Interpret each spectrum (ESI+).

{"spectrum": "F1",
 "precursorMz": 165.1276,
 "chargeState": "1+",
 "ions": [[165.1273, 100, "C11H17O+ (precursor)"], [95.0855, 14, "C7H11+"], [123.0806, 13, "C8H11O+"], [124.0870, 13], [105.0700, 12, "C8H9+"], [109.1012, 11, "C8H13+"], [119.0855, 11, "C9H11+"], [95.0493, 11, "C6H7O+"], [81.0700, 10, "C6H9+"], [67.0546, 7, "C5H7+"], [147.1167, 6, "C11H15+"], [123.0442, 6], [91.0545, 5, "C7H7+"], [148.0871, 4], [107.0610, 4], [147.0808, 4], [123.1167, 4, "C9H15+"], [107.1004, 4], [151.0955, 4]]}
Likely formula C11H16O ([M+H]+, ion C11H17O+). Confidence 0.82. Elutes at 4.9 min.

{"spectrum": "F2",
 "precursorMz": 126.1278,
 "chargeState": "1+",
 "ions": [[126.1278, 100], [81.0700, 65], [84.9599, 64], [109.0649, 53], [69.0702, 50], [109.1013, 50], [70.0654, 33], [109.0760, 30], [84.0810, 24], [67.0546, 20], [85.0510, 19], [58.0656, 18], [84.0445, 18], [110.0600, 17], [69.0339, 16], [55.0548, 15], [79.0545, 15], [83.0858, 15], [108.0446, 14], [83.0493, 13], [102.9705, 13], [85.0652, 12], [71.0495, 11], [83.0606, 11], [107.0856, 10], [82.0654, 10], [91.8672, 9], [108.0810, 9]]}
Composition C8H16N+; not identified further. Elutes at 8.2 min.

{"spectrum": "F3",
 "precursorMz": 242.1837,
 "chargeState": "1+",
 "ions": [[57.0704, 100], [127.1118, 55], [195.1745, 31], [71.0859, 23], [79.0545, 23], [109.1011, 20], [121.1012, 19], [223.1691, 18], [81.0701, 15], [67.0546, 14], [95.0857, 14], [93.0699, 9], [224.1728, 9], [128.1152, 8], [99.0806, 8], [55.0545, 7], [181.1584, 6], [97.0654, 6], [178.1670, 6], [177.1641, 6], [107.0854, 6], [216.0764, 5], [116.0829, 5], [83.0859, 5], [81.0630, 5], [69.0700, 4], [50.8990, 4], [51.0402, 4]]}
By mass alone: 71.0859 C5H11+. No confident formula. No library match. Elutes at 5.0 min.

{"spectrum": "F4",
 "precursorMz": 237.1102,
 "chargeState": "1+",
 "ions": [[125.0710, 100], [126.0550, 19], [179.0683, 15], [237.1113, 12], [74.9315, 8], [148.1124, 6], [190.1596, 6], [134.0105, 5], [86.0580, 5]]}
No confident formula. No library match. Elutes at 6.0 min.

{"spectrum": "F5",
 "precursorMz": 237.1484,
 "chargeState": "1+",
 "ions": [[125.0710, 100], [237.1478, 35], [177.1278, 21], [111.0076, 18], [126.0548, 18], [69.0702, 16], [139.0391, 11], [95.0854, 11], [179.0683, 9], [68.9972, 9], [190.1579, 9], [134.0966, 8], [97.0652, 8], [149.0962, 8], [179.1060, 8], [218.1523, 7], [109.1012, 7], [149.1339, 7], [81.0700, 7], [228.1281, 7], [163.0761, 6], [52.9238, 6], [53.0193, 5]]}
Ion formula probably C14H21O3+. This spectrum alone may not be enough to confirm it. Elutes at 5.6 min.

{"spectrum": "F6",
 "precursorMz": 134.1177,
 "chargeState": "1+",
 "ions": [[98.0965, 100, "C6H12N+"], [134.1176, 44, "C6H16NO2+ (precursor)"], [116.1072, 34, "C6H14NO+"], [107.0855, 29], [58.0656, 12, "C3H8N+"], [105.0698, 11], [79.0546, 11], [93.0703, 10], [91.0542, 8], [64.9277, 7], [74.0603, 6, "C3H8NO+"], [86.0966, 6, "C5H12N+"], [131.0854, 6], [117.0699, 5], [92.9002, 5], [56.0501, 5, "C3H6N+"], [123.9643, 5], [99.0997, 4], [70.0657, 4, "C4H8N+"], [107.0490, 4], [96.0588, 4]]}
[M+H]+ of C6H15NO2, probably Diisopropanolamine, CC(O)CNCC(C)O. Likely class: Organooxygen compounds. Confidence 0.80. Elutes at 9.0 min.
Candidates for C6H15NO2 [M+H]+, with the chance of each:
Diisopropanolamine, CC(O)CNCC(C)O (0.80)
2-(propylamino)propane-1,1-diol, CCCNC(C)C(O)O (0.04)
something else (0.16)

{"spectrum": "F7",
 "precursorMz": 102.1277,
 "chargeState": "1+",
 "ions": [[102.1278, 100, "C6H16N+ (precursor)"], [74.0967, 18, "C4H12N+"], [84.0810, 11], [58.0655, 6, "C3H8N+"], [85.0649, 5], [57.0703, 5, "C4H9+"], [67.0546, 5], [59.0608, 4], [72.0811, 4, "C4H10N+"]]}
Tentatively Triethylamine, CCN(CC)CC (C6H15N, [M+H]+). Likely class: Organonitrogen compounds. A better scan would help confirm this. Confidence 0.55. Elutes at 6.6 min.
Candidates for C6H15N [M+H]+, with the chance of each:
Triethylamine, CCN(CC)CC (0.55)
N,N-dimethylbutylamine, CCCCN(C)C (0.03)
hexylamine, CCCCCCN (0.03)
something else (0.39)

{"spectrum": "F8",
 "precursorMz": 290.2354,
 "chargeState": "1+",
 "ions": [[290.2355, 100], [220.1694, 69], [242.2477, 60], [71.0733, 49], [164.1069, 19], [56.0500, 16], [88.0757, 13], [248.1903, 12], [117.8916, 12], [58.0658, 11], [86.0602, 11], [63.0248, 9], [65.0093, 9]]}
By mass alone: 88.0757 C4H10NO+, 86.0602 C4H8NO+. No confident formula. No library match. Elutes at 8.0 min.

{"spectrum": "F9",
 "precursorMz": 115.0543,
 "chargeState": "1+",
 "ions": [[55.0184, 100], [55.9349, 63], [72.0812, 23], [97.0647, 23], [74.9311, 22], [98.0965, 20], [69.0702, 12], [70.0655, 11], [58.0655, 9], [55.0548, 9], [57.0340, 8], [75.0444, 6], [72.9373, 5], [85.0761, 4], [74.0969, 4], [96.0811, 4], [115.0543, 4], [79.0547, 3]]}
No confident formula. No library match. Elutes at 5.5 min.

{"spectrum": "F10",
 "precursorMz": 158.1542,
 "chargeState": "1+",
 "ions": [[158.1541, 100, "C9H20NO+ (precursor)"], [58.0656, 26, "C3H8N+"], [123.1167, 7, "C9H15+"], [102.0915, 6, "C5H12NO+"], [57.0704, 3, "C4H9+"], [85.0649, 3, "C5H9O+"], [140.1072, 3], [140.1435, 2, "C9H18N+"], [102.0548, 2], [81.0700, 2, "C6H9+"], [139.1230, 1], [131.0851, 1], [59.0690, 1], [99.0443, 1]]}
[M+H]+ of C9H19NO, probably 2,2,6,6-Tetramethyl-4-piperidinol, CC1(C)CC(O)CC(C)(C)N1. Confidence 0.75. Elutes at 8.7 min.
Candidates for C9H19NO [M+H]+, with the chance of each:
2,2,6,6-Tetramethyl-4-piperidinol, CC1(C)CC(O)CC(C)(C)N1 (0.75)
something else (0.25)

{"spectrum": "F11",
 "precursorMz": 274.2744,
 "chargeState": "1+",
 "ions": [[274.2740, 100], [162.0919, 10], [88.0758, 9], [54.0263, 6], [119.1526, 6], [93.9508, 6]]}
Ion formula probably C16H36NO2+. Elutes at 7.1 min.

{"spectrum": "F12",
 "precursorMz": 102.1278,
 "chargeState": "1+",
 "ions": [[102.1278, 100, "C6H16N+ (precursor)"], [74.0967, 17, "C4H12N+"], [84.0809, 11], [58.0656, 8, "C3H8N+"], [67.0546, 6], [72.0810, 5, "C4H10N+"], [59.0608, 4], [57.0703, 4, "C4H9+"], [85.0648, 4], [84.9597, 2], [60.0448, 1], [67.0352, 1], [55.0547, 1, "C4H7+"], [62.9212, 1]]}
[M+H]+ of C6H15N, probably Triethylamine, CCN(CC)CC. Likely class: Organonitrogen compounds. Confidence 0.70. Elutes at 5.5 min.
Candidates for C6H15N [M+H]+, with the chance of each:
Triethylamine, CCN(CC)CC (0.70)
something else (0.30)

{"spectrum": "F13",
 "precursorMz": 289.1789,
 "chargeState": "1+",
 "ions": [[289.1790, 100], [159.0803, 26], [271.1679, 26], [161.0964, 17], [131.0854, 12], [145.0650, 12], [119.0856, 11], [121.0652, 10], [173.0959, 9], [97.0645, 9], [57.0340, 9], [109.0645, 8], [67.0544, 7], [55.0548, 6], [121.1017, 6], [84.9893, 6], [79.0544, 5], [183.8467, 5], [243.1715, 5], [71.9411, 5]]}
Mass differences fit H2O to 271.1679. By mass alone: 173.0959 C12H13O+, 131.0854 C10H11+, 121.1017 C9H13+, 121.0652 C8H9O+, 119.0856 C9H11+, 109.0645 C7H9O+, 97.0645 C6H9O+, 79.0544 C6H7+, 67.0544 C5H7+, 57.0340 C3H5O+. No confident formula. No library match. Elutes at 4.9 min.

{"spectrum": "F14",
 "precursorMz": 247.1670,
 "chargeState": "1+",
 "ions": [[124.0869, 100, "C6H10N3+"], [129.1273, 8], [102.0915, 7], [105.8526, 7], [117.9536, 7], [54.0619, 6]]}
Composition C12H19N6+; not identified further. A better scan would help confirm this. Confidence 0.92. Elutes at 7.7 min.

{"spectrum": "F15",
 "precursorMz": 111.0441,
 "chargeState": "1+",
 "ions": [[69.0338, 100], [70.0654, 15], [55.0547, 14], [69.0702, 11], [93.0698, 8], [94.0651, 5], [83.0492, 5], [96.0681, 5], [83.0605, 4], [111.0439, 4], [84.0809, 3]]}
Mass differences fit C2H2O to 69.0338. By mass alone: 83.0492 C5H7O+, 69.0338 C4H5O+, 55.0547 C4H7+. No confident formula. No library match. Elutes at 5.4 min.

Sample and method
Organism or sample type: Pseudomonas psychrophila
Acquired on: Q Exactive
Preparation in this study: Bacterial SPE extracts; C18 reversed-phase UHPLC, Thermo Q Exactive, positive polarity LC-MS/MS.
Sample metadata: treatment: 3 mM iron added; dose: 3 mM; method: C18 RP, positive, Q Exactive
Project: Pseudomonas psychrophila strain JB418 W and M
Tags: bacteria, cheese culture
